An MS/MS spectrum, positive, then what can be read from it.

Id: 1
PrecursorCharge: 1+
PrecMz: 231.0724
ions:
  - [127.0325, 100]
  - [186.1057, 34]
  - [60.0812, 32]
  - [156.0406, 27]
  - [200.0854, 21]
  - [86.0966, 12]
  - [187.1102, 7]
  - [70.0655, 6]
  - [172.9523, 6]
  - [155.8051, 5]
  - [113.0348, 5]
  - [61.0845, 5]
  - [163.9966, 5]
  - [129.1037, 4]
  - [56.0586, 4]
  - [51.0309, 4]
Best ion formula, uncertain: C7H11N4O5+. The call may need more than this one scan. Some main peaks are unassigned, so the spectrum may be mixed. Observed at 22 s.

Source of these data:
Sample origin: Mus musculus
MS platform: Q Exactive
Sex: female
Method: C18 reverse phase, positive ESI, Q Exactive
Extract: methanol-water (1:1)
Data set: ABX 3D Mouse Plates 17-21
Tags: Antibiotics, mouse models
